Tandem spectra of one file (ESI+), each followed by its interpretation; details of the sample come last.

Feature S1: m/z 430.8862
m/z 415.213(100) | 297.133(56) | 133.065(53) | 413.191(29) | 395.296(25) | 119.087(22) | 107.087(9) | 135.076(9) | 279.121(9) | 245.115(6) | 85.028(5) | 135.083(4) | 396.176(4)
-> Reads as inorganic or metal-containing ion. A better scan would help confirm this. Estimated probability 0.57. It comes off at 37 s.

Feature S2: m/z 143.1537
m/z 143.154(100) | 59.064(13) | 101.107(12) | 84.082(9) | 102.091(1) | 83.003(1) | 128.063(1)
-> Likely formula C8H18N2 ([M+H]+, ion C8H19N2+). Likely class: Organonitrogen compounds. Estimated probability 0.87. It comes off at 63 s.
Annotated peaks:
  m/z 84.082 C5H10N+ loss of C3H9N
  m/z 101.107 C5H13N2+ loss of C3H6
  m/z 143.154 C8H19N2+ precursor
Possible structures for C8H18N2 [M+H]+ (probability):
  N,N'-di(propan-2-yl)ethene-1,2-diamine, CC(C)NC=CNC(C)C 0.06
  N,N'-di(propan-2-yl)ethanimidamide, CC(=NC(C)C)NC(C)C 0.06
  something else 0.88

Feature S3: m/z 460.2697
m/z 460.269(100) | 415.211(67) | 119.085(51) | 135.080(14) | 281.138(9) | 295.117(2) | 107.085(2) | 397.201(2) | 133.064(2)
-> Ion formula probably C26H38NO6+. Estimated probability 0.59. It comes off at 33 s.
Annotated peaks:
  m/z 119.085 C9H11+
  m/z 135.080 C9H11O+
  m/z 281.138 C15H21O5+ loss of C11H17NO
  m/z 415.211 C24H31O6+ loss of C2H7N
  m/z 460.269 C26H38NO6+ precursor

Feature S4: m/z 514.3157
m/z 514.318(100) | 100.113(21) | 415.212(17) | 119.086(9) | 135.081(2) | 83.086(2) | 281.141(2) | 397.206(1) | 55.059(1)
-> Fragments with one fitting formula: 119.086 C9H11+, 100.113 C6H14N+, 83.086 C6H11+. Ranked ion formulas (unconfirmed): C30H44NO6+, score 0.41. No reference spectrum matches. It comes off at 62 s.

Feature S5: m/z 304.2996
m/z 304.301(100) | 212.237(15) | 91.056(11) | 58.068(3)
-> Composition C21H38N+; not identified further. Likely class: Benzene and substituted derivatives. A better scan would help confirm this. Estimated probability 0.98. It comes off at 61 s.
Annotated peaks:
  m/z 212.237 C14H30N+ loss of C7H8
  m/z 304.301 C21H38N+ precursor

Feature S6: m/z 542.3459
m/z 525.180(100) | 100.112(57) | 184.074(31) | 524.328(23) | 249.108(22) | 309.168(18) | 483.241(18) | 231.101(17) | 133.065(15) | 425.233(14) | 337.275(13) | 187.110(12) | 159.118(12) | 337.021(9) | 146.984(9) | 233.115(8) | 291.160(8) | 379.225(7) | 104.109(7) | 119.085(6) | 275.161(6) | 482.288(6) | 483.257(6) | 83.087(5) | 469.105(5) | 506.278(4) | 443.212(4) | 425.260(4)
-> Fragments with one fitting formula: 159.118 C12H15+, 100.112 C6H14N+. No confident formula. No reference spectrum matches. It comes off at 67 s.

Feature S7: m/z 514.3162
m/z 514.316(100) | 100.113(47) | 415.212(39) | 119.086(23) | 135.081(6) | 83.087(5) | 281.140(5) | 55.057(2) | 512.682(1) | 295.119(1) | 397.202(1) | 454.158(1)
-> Fragments with one fitting formula: 119.086 C9H11+, 100.113 C6H14N+. Ranked ion formulas (unconfirmed): C30H44NO6+, score 0.45. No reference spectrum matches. It comes off at 41 s.

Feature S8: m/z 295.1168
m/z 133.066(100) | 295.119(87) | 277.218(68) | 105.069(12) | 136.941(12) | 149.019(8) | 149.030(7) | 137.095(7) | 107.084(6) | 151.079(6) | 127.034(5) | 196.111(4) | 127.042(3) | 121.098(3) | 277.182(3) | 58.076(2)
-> Likely formula C15H18O6 ([M+H]+, ion C15H19O6+). A better scan would help confirm this. Estimated probability 0.71. It comes off at 35 s.
Annotated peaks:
  m/z 105.069 C8H9+ loss of C7H10O6
  m/z 133.066 C9H9O+ loss of C6H10O5
  m/z 295.119 C15H19O6+ precursor

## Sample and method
Organism: Homo sapiens
Study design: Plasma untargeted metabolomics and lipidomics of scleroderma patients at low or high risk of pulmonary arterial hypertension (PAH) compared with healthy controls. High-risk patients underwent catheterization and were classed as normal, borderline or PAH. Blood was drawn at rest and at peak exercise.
Treatment: peak exercise
Method: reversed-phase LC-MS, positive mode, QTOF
Clinical group: scleroderma with PAH
Material: plasma
Project: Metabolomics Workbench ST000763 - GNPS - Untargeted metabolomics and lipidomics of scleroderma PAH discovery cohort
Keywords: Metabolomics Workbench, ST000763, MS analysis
